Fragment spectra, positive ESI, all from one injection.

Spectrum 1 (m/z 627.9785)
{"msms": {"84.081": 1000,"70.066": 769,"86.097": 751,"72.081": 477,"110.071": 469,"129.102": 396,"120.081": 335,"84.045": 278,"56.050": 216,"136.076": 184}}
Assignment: Low-mass fragments fit 120.081 C8H10N+, 110.071 C5H8N3+, 86.097 C5H12N+, 84.081 C5H10N+, 84.045 C4H6NO+, 72.081 C4H10N+, 70.066 C4H8N+, 56.050 C3H6N+. Possible markers: 120.081 (phenylalanine immonium), 110.071 (histidine immonium), 86.097 (leucine or isoleucine immonium). No confident formula. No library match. Retention 5.9 min.

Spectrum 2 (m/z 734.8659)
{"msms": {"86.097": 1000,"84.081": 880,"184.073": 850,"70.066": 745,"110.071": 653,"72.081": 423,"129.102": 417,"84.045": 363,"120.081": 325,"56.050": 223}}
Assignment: Low-mass fragments fit 120.081 C8H10N+, 110.071 C5H8N3+, 86.097 C5H12N+, 84.081 C5H10N+, 84.045 C4H6NO+, 72.081 C4H10N+, 70.066 C4H8N+, 56.050 C3H6N+. Possible markers: 120.081 (phenylalanine immonium), 110.071 (histidine immonium), 84.081 (lysine or pipecolate immonium). No confident formula. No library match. Retention 6.0 min.

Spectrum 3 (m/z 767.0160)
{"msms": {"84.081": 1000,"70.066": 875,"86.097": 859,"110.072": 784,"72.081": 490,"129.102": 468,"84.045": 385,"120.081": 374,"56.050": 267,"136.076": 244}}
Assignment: Low-mass fragments fit 120.081 C8H10N+, 110.072 C5H8N3+, 86.097 C5H12N+, 84.081 C5H10N+, 84.045 C4H6NO+, 72.081 C4H10N+, 70.066 C4H8N+, 56.050 C3H6N+. Possible markers: 120.081 (phenylalanine immonium), 110.072 (histidine immonium), 86.097 (leucine or isoleucine immonium). No confident formula. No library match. Retention 5.9 min.

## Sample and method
Organism or sample type: Golden Syrian hamster
Acquired on: Q Exactive Plus
Health: infected with Leishmania donovani
Treatment: antibiotics
Method: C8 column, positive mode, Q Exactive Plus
Material: spleen
Dataset: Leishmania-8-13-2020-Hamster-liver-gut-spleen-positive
